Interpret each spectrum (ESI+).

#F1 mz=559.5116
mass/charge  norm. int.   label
559.5108     101          C34H68N2NaO2+ precursor
551.3512     23
545.3962     30
329.0870     23
327.3319     21
325.0933     36
312.3158     40
311.3100     202
310.3076     964          C20H40NO+
309.3232     93           C20H41N2+
284.2857     26
283.2784     199
282.2756     999          C18H36NO+
281.2910     156
266.1027     39
255.1635     29
254.1633     40
237.0508     24
236.0590     32
235.0586     183
221.0185     91
212.1154     38
161.1045     52           C8H14N2Na+
140.9018     39
138.9044     23
133.0847     22
126.0762     32
119.0829     24
119.0581     20
116.1053     21
109.0994     52           C8H13+
100.0740     39
ID: Ion C34H68N2NaO2+, likely [M+Na]+ of C34H68N2O2; structure open. This ion alone may not settle the call. Retention 1185 s. Energy setting: 42.3.

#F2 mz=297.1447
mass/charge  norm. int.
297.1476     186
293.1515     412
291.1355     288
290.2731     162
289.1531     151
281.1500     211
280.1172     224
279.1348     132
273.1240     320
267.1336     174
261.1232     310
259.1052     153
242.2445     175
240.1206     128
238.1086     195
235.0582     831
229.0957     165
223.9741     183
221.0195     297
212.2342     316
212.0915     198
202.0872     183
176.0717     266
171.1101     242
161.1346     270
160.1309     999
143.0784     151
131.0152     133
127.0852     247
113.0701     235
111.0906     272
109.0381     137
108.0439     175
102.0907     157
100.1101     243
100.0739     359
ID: Ion formula probably C19H21O3+. This spectrum alone may not be enough to confirm it. Much of the strong signal is not assigned to this ion. Retention 1186 s. Energy setting: 21.

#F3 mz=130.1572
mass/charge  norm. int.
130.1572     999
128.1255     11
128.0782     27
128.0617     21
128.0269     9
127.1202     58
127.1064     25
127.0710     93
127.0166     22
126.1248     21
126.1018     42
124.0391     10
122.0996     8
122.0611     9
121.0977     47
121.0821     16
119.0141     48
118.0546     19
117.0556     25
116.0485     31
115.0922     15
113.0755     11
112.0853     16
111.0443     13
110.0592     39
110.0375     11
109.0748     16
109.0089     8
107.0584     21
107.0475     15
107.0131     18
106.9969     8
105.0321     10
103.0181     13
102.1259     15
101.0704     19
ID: Mass differences fit C2H4 to 102.1259. Retention 1181 s. Energy setting: 8.

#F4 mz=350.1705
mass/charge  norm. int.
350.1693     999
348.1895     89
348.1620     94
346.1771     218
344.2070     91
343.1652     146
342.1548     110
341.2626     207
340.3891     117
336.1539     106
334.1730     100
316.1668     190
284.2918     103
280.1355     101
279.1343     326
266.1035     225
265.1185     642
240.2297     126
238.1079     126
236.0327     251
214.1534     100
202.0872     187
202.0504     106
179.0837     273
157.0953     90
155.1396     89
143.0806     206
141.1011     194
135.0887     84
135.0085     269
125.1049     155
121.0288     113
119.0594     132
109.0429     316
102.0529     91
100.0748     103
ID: Low-mass fragments fit 119.0594 C7H7N2+. Retention 1186 s. Energy setting: 26.

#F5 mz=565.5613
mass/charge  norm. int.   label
560.5135     27
559.5087     65
465.1694     23
312.3126     31
311.3102     206
310.3073     820          C20H40NO+
309.3233     80           C20H41N2+
284.2819     22
283.2789     172
282.2766     999          C18H36NO+
281.2917     76           C18H37N2+
235.0579     172
228.1272     24
221.0174     34
169.0946     21
143.0803     36
140.9023     20
135.1131     20
133.0833     77
109.1005     25
ID: Tentatively N-[2-(hexadecanoylamino)ethyl]octadecanamide, CCCCCCCCCCCCCCCCCC(=O)NCCNC(=O)CCCCCCCCCCCCCCC or a related isomer (C36H72N2O2, [M+H]+). Likely class: Fatty Acyls. Retention 1181 s. Energy setting: 43.
Chance of each structure for C36H72N2O2 [M+H]+: 66% N-[2-(hexadecanoylamino)ethyl]octadecanamide, CCCCCCCCCCCCCCCCCC(=O)NCCNC(=O)CCCCCCCCCCCCCCC; 34% not listed

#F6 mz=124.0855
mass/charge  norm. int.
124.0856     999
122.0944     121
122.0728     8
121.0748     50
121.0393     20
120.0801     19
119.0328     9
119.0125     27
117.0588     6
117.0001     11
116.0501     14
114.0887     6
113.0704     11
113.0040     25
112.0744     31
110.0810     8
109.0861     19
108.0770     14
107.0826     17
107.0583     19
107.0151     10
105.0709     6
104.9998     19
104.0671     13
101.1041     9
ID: Ion formula probably C6H10N3+. This ion alone may not settle the call. Retention 1184 s. Energy setting: 7.

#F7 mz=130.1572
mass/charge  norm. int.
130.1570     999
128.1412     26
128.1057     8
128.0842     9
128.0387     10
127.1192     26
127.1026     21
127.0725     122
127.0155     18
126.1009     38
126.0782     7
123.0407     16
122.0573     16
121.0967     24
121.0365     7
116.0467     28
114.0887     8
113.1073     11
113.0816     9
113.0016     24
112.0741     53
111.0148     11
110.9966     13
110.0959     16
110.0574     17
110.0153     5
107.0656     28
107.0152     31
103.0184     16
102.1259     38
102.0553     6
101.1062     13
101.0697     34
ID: Mass differences fit C2H4 to 102.1259. Low-mass fragments fit 102.1259 C6H16N+. Retention 1191 s. Energy setting: 8.

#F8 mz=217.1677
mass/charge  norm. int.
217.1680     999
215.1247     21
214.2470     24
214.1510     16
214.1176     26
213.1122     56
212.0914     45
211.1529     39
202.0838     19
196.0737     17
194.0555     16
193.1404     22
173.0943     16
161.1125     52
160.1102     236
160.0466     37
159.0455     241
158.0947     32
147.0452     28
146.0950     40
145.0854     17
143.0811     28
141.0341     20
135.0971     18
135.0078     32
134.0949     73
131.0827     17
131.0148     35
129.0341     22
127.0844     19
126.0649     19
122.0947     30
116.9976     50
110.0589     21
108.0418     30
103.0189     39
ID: Mass differences fit C3H9N to 158.0947. Low-mass fragments fit 160.1102 C11H14N+, 158.0947 C11H12N+, 146.0950 C10H12N+, 145.0854 C7H13O3+, 134.0949 C9H12N+, 122.0947 C8H12N+. Retention 1182 s. Energy setting: 15.

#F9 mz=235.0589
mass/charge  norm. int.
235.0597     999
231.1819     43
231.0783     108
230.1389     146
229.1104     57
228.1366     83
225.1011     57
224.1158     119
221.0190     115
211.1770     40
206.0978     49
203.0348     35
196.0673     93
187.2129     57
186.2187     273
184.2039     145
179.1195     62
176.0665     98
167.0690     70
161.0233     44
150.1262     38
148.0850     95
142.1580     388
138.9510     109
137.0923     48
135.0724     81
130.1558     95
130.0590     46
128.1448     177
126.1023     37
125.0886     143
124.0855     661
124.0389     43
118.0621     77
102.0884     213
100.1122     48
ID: Low-mass fragments fit 124.0855 C6H10N3+, 124.0389 C6H6NO2+. Retention 1189 s. Energy setting: 16.

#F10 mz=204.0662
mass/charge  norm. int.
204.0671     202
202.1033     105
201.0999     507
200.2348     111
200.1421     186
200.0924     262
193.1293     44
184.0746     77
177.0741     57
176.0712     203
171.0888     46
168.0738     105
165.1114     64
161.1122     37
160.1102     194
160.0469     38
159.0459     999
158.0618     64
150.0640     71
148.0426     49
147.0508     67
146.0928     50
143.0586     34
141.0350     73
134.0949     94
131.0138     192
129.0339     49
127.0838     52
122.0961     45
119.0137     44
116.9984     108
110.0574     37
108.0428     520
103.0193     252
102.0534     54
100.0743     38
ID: Mass differences fit CO to 176.0712, CH3NO to 159.0459. Low-mass fragments fit 102.0534 C4H8NO2+. Retention 1187 s. Energy setting: 14.

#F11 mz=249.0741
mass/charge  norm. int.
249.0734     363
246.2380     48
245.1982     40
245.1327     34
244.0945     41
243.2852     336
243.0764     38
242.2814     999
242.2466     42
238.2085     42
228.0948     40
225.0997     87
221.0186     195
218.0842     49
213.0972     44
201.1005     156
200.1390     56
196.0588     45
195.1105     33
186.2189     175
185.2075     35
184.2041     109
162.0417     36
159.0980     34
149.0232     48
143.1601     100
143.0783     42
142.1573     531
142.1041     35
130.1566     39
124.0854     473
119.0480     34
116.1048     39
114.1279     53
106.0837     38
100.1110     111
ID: Low-mass fragments fit 124.0854 C6H10N3+, 100.1110 C6H14N+. Retention 1190 s. Energy setting: 17.

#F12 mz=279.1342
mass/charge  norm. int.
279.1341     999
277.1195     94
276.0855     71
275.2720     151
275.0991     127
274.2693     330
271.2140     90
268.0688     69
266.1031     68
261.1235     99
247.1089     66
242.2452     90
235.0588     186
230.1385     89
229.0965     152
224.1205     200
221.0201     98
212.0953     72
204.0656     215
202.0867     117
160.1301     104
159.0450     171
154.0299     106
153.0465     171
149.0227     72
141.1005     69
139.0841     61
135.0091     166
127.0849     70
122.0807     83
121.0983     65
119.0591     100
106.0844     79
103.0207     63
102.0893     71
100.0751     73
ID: Mass differences fit H2O to 261.1235, CH4O to 247.1089. Low-mass fragments fit 119.0591 C7H7N2+, 100.0751 C5H10NO+. Retention 1184 s. Energy setting: 20.

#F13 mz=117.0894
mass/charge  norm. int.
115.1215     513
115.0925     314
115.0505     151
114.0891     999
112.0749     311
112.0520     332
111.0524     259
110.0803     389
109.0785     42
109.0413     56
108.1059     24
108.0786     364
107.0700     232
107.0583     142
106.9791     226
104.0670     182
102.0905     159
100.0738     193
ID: Not annotated. Retention 1190 s. Energy setting: 6.9.

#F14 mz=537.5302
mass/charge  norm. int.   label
531.3819     28
284.2819     29
283.2793     200
282.2761     999          C18H36NO+
281.2915     95           C18H37N2+
221.0186     23
133.0842     24
119.0578     21
109.0989     22
ID: Tentatively N-[2-(hexadecanoylamino)ethyl]hexadecanamide, CCCCCCCCCCCCCCCC(=O)NCCNC(=O)CCCCCCCCCCCCCCC or a related isomer (C34H68N2O2, [M+H]+). Likely class: Fatty Acyls. This scan alone may not settle the call. Retention 1190 s. Energy setting: 41.
Chance of each structure for C34H68N2O2 [M+H]+: 61% N-[2-(hexadecanoylamino)ethyl]hexadecanamide, CCCCCCCCCCCCCCCC(=O)NCCNC(=O)CCCCCCCCCCCCCCC; 3% 2-hexyl-N-[2-(2-hexyldecanoylamino)ethyl]decanamide, CCCCCCCCC(CCCCCC)C(=O)NCCNC(=O)C(CCCCCC)CCCCCCCC; 36% not listed

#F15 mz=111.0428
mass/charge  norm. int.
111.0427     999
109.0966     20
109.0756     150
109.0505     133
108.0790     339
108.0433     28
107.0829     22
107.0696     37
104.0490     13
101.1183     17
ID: No confident match or formula. Retention 1187 s. Energy setting: 6.

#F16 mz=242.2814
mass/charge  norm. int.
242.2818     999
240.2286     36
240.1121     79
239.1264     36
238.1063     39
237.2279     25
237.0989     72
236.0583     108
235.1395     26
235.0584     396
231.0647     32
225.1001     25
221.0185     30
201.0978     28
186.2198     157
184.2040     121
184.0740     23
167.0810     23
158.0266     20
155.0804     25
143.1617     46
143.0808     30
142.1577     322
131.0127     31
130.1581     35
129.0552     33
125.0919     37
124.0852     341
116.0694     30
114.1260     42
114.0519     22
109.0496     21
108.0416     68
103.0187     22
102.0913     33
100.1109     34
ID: Ion formula probably C16H36N+. Retention 1180 s. Energy setting: 17.

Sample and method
Organism: Homo sapiens
Instrument: Agilent 6550 QTOF
This injection: material: follicular fluid; method: HILIC positive mode; sample source: Follicular fluid; fertility status: Control
Data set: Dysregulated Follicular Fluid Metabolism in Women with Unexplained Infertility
